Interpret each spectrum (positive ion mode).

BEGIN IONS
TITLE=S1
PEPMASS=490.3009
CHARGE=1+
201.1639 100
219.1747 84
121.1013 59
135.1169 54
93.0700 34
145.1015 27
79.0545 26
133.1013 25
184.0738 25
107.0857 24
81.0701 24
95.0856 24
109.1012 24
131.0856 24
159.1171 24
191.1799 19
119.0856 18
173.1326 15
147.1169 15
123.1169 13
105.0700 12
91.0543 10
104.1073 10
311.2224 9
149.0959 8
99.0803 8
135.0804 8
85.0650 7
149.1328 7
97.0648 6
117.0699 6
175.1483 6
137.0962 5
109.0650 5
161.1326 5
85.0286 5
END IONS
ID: Tentative composition C24H44NO9+. Elutes at 545 s.
Peak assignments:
  m/z 311.2224 C18H31O4+ (C6H13NO5 lost)
  m/z 219.1747 C15H23O+
  m/z 201.1639 C15H21+
  m/z 191.1799 C14H23+
  m/z 184.0738 C9H12O4+•
  m/z 175.1483 C13H19+
  m/z 173.1326 C13H17+
  m/z 161.1326 C12H17+
  m/z 159.1171 C12H15+
  m/z 149.1328 C11H17+
  m/z 149.0959 C10H13O+
  m/z 147.1169 C11H15+
  m/z 145.1015 C11H13+
  m/z 137.0962 C9H13O+
  m/z 135.1169 C10H15+
  m/z 135.0804 C9H11O+
  m/z 133.1013 C10H13+
  m/z 131.0856 C10H11+
  m/z 123.1169 C9H15+
  m/z 121.1013 C9H13+
  m/z 119.0856 C9H11+
  m/z 117.0699 C9H9+
  m/z 109.1012 C8H13+
  m/z 109.0650 C7H9O+
  m/z 107.0857 C8H11+
  m/z 105.0700 C8H9+
  m/z 99.0803 C6H11O+
  m/z 97.0648 C6H9O+
  m/z 95.0856 C7H11+
  m/z 93.0700 C7H9+
  m/z 91.0543 C7H7+
  m/z 85.0650 C5H9O+
  m/z 85.0286 C4H5O2+
  m/z 81.0701 C6H9+
  m/z 79.0545 C6H7+

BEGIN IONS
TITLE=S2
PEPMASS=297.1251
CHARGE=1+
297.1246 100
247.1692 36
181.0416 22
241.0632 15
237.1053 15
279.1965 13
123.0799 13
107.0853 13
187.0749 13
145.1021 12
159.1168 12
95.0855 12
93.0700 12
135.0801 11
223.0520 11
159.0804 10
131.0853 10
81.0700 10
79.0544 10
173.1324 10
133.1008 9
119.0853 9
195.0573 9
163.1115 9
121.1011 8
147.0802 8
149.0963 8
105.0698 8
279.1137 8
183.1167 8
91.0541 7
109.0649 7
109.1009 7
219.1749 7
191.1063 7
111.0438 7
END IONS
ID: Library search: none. Formula: undetermined. Neutral losses: H2O to 279.1137, C4H8 to 241.0632, C2H4O2 to 237.1053. By mass alone: 173.1324 C13H17+, 163.1115 C11H15O+, 159.1168 C12H15+, 149.0963 C10H13O+, 147.0802 C10H11O+, 135.0801 C9H11O+, 133.1008 C10H13+, 131.0853 C10H11+, 121.1011 C9H13+, 119.0853 C9H11+, 111.0438 C6H7O2+, 109.1009 C8H13+, 109.0649 C7H9O+, 107.0853 C8H11+, 105.0698 C8H9+, 95.0855 C7H11+, 93.0700 C7H9+, 91.0541 C7H7+, 81.0700 C6H9+, 79.0544 C6H7+. Possible markers: 91.0541 (benzyl or tropylium). Elutes at 545 s.

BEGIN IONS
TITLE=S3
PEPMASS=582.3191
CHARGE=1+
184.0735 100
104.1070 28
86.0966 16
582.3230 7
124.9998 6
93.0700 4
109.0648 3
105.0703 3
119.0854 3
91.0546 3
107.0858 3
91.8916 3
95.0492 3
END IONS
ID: Tentative composition C30H49NO8P+. Elutes at 546 s.
Peak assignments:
  m/z 582.3230 precursor
  m/z 184.0735 C5H15NO4P+
  m/z 124.9998 C2H6O4P+
  m/z 104.1070 C5H14NO+
  m/z 86.0966 C5H12N+

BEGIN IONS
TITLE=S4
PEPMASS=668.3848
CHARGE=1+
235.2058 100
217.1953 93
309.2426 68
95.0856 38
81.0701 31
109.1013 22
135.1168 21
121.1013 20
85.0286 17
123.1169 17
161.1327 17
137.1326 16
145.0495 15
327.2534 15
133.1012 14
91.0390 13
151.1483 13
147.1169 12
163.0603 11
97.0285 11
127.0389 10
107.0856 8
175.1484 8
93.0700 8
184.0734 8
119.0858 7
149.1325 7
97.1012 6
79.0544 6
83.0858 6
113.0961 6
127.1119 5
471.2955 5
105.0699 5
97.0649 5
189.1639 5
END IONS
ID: Tentative composition C31H58NO14+. Elutes at 546 s.
Peak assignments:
  m/z 471.2955 C25H43O8+ (C6H15NO6 lost)
  m/z 327.2534 C19H35O4+
  m/z 309.2426 C19H33O3+
  m/z 235.2058 C16H27O+
  m/z 217.1953 C16H25+
  m/z 189.1639 C14H21+
  m/z 175.1484 C13H19+
  m/z 163.0603 C6H11O5+
  m/z 161.1327 C12H17+
  m/z 151.1483 C11H19+
  m/z 149.1325 C11H17+
  m/z 147.1169 C11H15+
  m/z 145.0495 C6H9O4+
  m/z 137.1326 C10H17+
  m/z 135.1168 C10H15+
  m/z 133.1012 C10H13+
  m/z 127.1119 C8H15O+
  m/z 127.0389 C6H7O3+
  m/z 123.1169 C9H15+
  m/z 121.1013 C9H13+
  m/z 119.0858 C9H11+
  m/z 113.0961 C7H13O+
  m/z 109.1013 C8H13+
  m/z 107.0856 C8H11+
  m/z 105.0699 C8H9+
  m/z 97.1012 C7H13+
  m/z 97.0649 C6H9O+
  m/z 97.0285 C5H5O2+
  m/z 95.0856 C7H11+
  m/z 93.0700 C7H9+
  m/z 91.0390 C3H7O3+
  m/z 85.0286 C4H5O2+
  m/z 83.0858 C6H11+
  m/z 81.0701 C6H9+
  m/z 79.0544 C6H7+

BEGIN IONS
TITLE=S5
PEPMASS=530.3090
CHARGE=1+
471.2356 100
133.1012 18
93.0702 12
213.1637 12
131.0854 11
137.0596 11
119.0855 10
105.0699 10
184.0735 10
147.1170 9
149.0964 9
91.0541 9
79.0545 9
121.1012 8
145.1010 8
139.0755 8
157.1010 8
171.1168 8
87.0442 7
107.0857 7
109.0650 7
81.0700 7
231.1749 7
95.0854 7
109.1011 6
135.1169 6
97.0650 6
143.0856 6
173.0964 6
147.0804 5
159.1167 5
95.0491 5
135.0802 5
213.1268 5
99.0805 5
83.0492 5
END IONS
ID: Tentative composition C28H45NNaO7+. This ion alone may not settle the call. Elutes at 547 s.
Peak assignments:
  m/z 471.2356 C25H36NaO7+ (C3H9N lost)
  m/z 231.1749 C16H23O+
  m/z 213.1637 C16H21+
  m/z 213.1268 C15H17O+
  m/z 184.0735 C10H11NNaO+
  m/z 173.0964 C12H13O+
  m/z 171.1168 C13H15+
  m/z 159.1167 C12H15+
  m/z 157.1010 C12H13+
  m/z 149.0964 C10H13O+
  m/z 147.1170 C11H15+
  m/z 147.0804 C10H11O+
  m/z 145.1010 C11H13+
  m/z 143.0856 C11H11+
  m/z 139.0755 C8H11O2+
  m/z 137.0596 C8H9O2+
  m/z 135.1169 C10H15+
  m/z 135.0802 C9H11O+
  m/z 133.1012 C10H13+
  m/z 131.0854 C10H11+
  m/z 121.1012 C9H13+
  m/z 119.0855 C9H11+
  m/z 109.1011 C8H13+
  m/z 109.0650 C7H9O+
  m/z 107.0857 C8H11+
  m/z 105.0699 C8H9+
  m/z 99.0805 C6H11O+
  m/z 97.0650 C6H9O+
  m/z 95.0854 C7H11+
  m/z 95.0491 C6H7O+
  m/z 93.0702 C7H9+
  m/z 91.0541 C7H7+
  m/z 87.0442 C4H7O2+
  m/z 83.0492 C5H7O+
  m/z 81.0700 C6H9+
  m/z 79.0545 C6H7+

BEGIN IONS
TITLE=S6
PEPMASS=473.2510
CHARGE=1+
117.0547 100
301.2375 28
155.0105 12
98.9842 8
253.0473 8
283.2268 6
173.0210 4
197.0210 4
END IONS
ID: Tentatively the lipid LPG 14:0;O (C20H41O10P, [M+H]+). Elutes at 548 s.
Peak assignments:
  m/z 301.2375 C17H33O4+ (C3H9O6P lost)
  m/z 283.2268 C17H31O3+ (C3H11O7P lost)
  m/z 253.0473 C8H14O7P+
  m/z 197.0210 C5H10O6P+
  m/z 173.0210 C3H10O6P+
  m/z 155.0105 C3H8O5P+
  m/z 117.0547 C5H9O3+
  m/z 98.9842 H4O4P+

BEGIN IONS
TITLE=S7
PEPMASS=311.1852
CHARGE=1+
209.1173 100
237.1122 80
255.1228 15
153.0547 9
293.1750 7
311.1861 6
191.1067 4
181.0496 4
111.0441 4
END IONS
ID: C17H27O5+; most likely C17H26O5 as [M+H]+. No structure assigned. Elutes at 549 s.
Peak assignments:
  m/z 311.1861 precursor
  m/z 293.1750 C17H25O4+ (H2O lost)
  m/z 255.1228 C13H19O5+ (C4H8 lost)
  m/z 237.1122 C13H17O4+ (C4H10O lost)
  m/z 209.1173 C12H17O3+ (C5H10O2 lost)
  m/z 191.1067 C12H15O2+ (C5H12O3 lost)
  m/z 181.0496 C9H9O4+ (C8H18O lost)
  m/z 153.0547 C8H9O3+ (C9H18O2 lost)
  m/z 111.0441 C6H7O2+

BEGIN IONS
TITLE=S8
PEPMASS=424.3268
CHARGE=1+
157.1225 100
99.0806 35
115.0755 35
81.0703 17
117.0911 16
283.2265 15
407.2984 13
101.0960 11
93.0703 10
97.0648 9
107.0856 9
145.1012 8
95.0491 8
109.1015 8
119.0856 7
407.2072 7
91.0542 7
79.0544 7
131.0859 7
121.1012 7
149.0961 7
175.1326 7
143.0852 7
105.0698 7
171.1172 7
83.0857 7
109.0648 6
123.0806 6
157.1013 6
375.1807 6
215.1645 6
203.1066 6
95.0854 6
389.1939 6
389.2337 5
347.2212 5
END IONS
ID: Tentative composition C21H46NO7+. Elutes at 549 s.
Peak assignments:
  m/z 215.1645 C12H23O3+
  m/z 203.1066 C13H15O2+
  m/z 175.1326 C9H19O3+
  m/z 171.1172 C13H15+
  m/z 157.1225 C9H17O2+
  m/z 157.1013 C12H13+
  m/z 149.0961 C10H13O+
  m/z 145.1012 C11H13+
  m/z 143.0852 C11H11+
  m/z 131.0859 C10H11+
  m/z 123.0806 C8H11O+
  m/z 121.1012 C9H13+
  m/z 119.0856 C9H11+
  m/z 117.0911 C6H13O2+
  m/z 115.0755 C6H11O2+
  m/z 109.1015 C8H13+
  m/z 109.0648 C7H9O+
  m/z 107.0856 C8H11+
  m/z 105.0698 C8H9+
  m/z 101.0960 C6H13O+
  m/z 99.0806 C6H11O+
  m/z 97.0648 C6H9O+
  m/z 95.0854 C7H11+
  m/z 95.0491 C6H7O+
  m/z 93.0703 C7H9+
  m/z 91.0542 C7H7+
  m/z 83.0857 C6H11+
  m/z 81.0703 C6H9+
  m/z 79.0544 C6H7+

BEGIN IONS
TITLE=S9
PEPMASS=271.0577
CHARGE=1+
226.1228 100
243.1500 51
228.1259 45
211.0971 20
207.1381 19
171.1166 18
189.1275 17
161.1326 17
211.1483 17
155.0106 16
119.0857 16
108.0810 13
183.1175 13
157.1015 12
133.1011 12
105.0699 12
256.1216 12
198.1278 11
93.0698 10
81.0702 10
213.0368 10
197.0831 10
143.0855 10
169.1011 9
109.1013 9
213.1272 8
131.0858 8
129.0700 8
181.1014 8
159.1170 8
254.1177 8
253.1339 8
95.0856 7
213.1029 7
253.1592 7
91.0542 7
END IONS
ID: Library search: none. Formula: undetermined. By mass alone: 143.0855 C11H11+, 131.0858 C10H11+, 129.0700 C10H9+, 119.0857 C9H11+, 108.0810 C7H10N+, 105.0699 C8H9+, 93.0698 C7H9+, 91.0542 C7H7+, 81.0702 C6H9+. Elutes at 550 s.

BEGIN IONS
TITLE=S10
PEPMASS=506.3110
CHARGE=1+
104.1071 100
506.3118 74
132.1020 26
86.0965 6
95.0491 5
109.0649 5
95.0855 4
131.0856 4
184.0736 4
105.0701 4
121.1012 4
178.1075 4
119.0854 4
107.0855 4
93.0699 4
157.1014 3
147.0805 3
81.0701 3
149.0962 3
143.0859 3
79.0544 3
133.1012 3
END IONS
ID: Tentative composition C28H44NO7+. Elutes at 553 s.
Peak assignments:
  m/z 506.3118 precursor
  m/z 132.1020 C6H14NO2+
  m/z 131.0856 C10H11+
  m/z 109.0649 C7H9O+
  m/z 104.1071 C5H14NO+
  m/z 95.0855 C7H11+
  m/z 95.0491 C6H7O+
  m/z 86.0965 C5H12N+

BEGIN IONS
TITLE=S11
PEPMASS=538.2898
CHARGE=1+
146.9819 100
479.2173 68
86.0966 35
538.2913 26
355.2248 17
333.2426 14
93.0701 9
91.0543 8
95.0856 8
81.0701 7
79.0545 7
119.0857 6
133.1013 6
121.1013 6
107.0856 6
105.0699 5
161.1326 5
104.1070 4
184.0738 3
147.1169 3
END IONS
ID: C26H46NNaO7P+; most likely C26H46NO7P as [M+Na]+. No structure assigned. Elutes at 554 s.
Peak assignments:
  m/z 538.2913 precursor
  m/z 479.2173 C23H37NaO7P+ (C3H9N lost)
  m/z 333.2426 C21H33O3+
  m/z 161.1326 C12H17+
  m/z 146.9819 C2H5NaO4P+
  m/z 133.1013 C10H13+
  m/z 121.1013 C9H13+
  m/z 119.0857 C9H11+
  m/z 107.0856 C8H11+
  m/z 105.0699 C8H9+
  m/z 95.0856 C7H11+
  m/z 93.0701 C7H9+
  m/z 91.0543 C7H7+
  m/z 86.0966 C5H12N+
  m/z 81.0701 C6H9+
  m/z 79.0545 C6H7+

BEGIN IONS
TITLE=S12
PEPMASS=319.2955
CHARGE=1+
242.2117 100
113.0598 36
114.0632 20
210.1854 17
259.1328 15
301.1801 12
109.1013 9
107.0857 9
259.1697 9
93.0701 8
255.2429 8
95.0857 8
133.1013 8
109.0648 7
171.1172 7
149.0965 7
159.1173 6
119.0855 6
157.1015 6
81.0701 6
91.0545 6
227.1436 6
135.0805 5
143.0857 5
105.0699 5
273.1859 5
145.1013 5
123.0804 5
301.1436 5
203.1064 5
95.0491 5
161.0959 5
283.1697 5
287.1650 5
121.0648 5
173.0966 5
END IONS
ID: Tentative composition C17H39N2O3+. This ion alone may not settle the call. Elutes at 554 s.
Peak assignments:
  m/z 255.2429 C15H31N2O+ (C2H8O2 lost)
  m/z 242.2117 C14H28NO2+ (C3H11NO lost)
  m/z 159.1173 C12H15+ (C5H24N2O3 lost)
  m/z 149.0965 C10H13O+ (C7H26N2O2 lost)
  m/z 145.1013 C11H13+ (C6H26N2O3 lost)
  m/z 135.0805 C9H11O+ (C8H28N2O2 lost)
  m/z 133.1013 C10H13+ (C7H26N2O3 lost)
  m/z 123.0804 C8H11O+ (C9H28N2O2 lost)
  m/z 121.0648 C8H9O+ (C9H30N2O2 lost)
  m/z 119.0855 C9H11+
  m/z 113.0598 C6H9O2+
  m/z 109.1013 C8H13+
  m/z 109.0648 C7H9O+
  m/z 107.0857 C8H11+
  m/z 105.0699 C8H9+
  m/z 95.0857 C7H11+
  m/z 95.0491 C6H7O+
  m/z 93.0701 C7H9+
  m/z 91.0545 C7H7+
  m/z 81.0701 C6H9+

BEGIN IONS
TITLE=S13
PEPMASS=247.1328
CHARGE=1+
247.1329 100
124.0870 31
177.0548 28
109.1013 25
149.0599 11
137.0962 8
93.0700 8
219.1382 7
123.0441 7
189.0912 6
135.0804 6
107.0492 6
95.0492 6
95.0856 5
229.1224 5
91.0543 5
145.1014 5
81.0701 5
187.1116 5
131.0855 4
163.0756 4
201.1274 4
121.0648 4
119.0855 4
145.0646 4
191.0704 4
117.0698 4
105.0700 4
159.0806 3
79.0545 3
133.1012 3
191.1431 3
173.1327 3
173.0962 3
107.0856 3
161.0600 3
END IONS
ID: Composition C15H19O3+; not identified further. Elutes at 554 s.
Peak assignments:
  m/z 247.1329 precursor
  m/z 229.1224 C15H17O2+ (H2O lost)
  m/z 219.1382 C14H19O2+ (CO lost)
  m/z 201.1274 C14H17O+ (CH2O2 lost)
  m/z 191.1431 C13H19O+ (C2O2 lost)
  m/z 191.0704 C11H11O3+ (C4H8 lost)
  m/z 189.0912 C12H13O2+ (C3H6O lost)
  m/z 187.1116 C13H15O+ (C2H4O2 lost)
  m/z 177.0548 C10H9O3+ (C5H10 lost)
  m/z 173.1327 C13H17+ (C2H2O3 lost)
  m/z 173.0962 C12H13O+ (C3H6O2 lost)
  m/z 163.0756 C10H11O2+ (C5H8O lost)
  m/z 161.0600 C10H9O2+ (C5H10O lost)
  m/z 159.0806 C11H11O+ (C4H8O2 lost)
  m/z 149.0599 C9H9O2+ (C6H10O lost)
  m/z 145.1014 C11H13+ (C4H6O3 lost)
  m/z 145.0646 C10H9O+ (C5H10O2 lost)
  m/z 137.0962 C9H13O+ (C6H6O2 lost)
  m/z 135.0804 C9H11O+ (C6H8O2 lost)
  m/z 133.1012 C10H13+ (C5H6O3 lost)
  m/z 131.0855 C10H11+ (C5H8O3 lost)
  m/z 123.0441 C7H7O2+ (C8H12O lost)
  m/z 121.0648 C8H9O+ (C7H10O2 lost)
  m/z 119.0855 C9H11+ (C6H8O3 lost)
  m/z 117.0698 C9H9+ (C6H10O3 lost)
  m/z 109.1013 C8H13+ (C7H6O3 lost)
  m/z 107.0856 C8H11+ (C7H8O3 lost)
  m/z 107.0492 C7H7O+ (C8H12O2 lost)
  m/z 105.0700 C8H9+ (C7H10O3 lost)
  m/z 95.0856 C7H11+ (C8H8O3 lost)
  m/z 95.0492 C6H7O+ (C9H12O2 lost)
  m/z 93.0700 C7H9+ (C8H10O3 lost)
  m/z 91.0543 C7H7+ (C8H12O3 lost)
  m/z 81.0701 C6H9+ (C9H10O3 lost)
  m/z 79.0545 C6H7+ (C9H12O3 lost)

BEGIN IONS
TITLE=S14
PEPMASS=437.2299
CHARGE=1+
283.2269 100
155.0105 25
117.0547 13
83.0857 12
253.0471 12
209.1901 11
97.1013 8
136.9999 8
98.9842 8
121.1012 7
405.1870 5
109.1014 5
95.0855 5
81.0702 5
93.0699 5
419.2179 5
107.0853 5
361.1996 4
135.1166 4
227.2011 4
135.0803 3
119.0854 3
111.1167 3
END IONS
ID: Tentative composition C20H38O8P+. Elutes at 555 s.
Peak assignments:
  m/z 361.1996 C14H34O8P+ (C6H4 lost)
  m/z 283.2269 C17H31O3+ (C3H7O5P lost)
  m/z 253.0471 C8H14O7P+ (C12H24O lost)
  m/z 209.1901 C14H25O+
  m/z 155.0105 C3H8O5P+
  m/z 136.9999 C3H6O4P+
  m/z 121.1012 C9H13+
  m/z 117.0547 C5H9O3+
  m/z 109.1014 C8H13+
  m/z 107.0853 C8H11+
  m/z 98.9842 H4O4P+
  m/z 97.1013 C7H13+
  m/z 95.0855 C7H11+
  m/z 93.0699 C7H9+
  m/z 83.0857 C6H11+
  m/z 81.0702 C6H9+

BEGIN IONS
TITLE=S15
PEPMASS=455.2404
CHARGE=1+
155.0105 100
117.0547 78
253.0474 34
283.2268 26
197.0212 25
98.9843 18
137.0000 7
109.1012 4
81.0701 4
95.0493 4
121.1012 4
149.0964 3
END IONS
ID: Likely the lipid LPG 14:1 (C20H39O9P, [M+H]+). Elutes at 555 s.
Peak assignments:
  m/z 283.2268 C17H31O3+ (C3H9O6P lost)
  m/z 253.0474 C8H14O7P+
  m/z 197.0212 C5H10O6P+
  m/z 155.0105 C3H8O5P+
  m/z 137.0000 C3H6O4P+
  m/z 117.0547 C5H9O3+
  m/z 109.1012 C8H13+
  m/z 98.9843 H4O4P+
  m/z 95.0493 C6H7O+
  m/z 81.0701 C6H9+

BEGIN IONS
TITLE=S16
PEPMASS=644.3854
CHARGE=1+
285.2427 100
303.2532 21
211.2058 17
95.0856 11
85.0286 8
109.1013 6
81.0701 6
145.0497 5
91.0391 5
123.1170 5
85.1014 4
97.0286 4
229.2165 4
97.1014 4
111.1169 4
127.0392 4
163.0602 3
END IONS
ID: Tentative composition C29H58NO14+. Elutes at 557 s.
Peak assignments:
  m/z 303.2532 C17H35O4+
  m/z 285.2427 C17H33O3+
  m/z 229.2165 C14H29O2+
  m/z 211.2058 C14H27O+
  m/z 145.0497 C6H9O4+
  m/z 123.1170 C9H15+
  m/z 109.1013 C8H13+
  m/z 97.0286 C5H5O2+
  m/z 95.0856 C7H11+
  m/z 91.0391 C3H7O3+
  m/z 85.1014 C6H13+
  m/z 85.0286 C4H5O2+
  m/z 81.0701 C6H9+

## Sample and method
Source given for the study: Ocean Environmental Samples
Acquired on: Q Exactive
Method: Q Exactive
Data set: 220420 EcoHABMBARI0421 EnvMetabOrbi
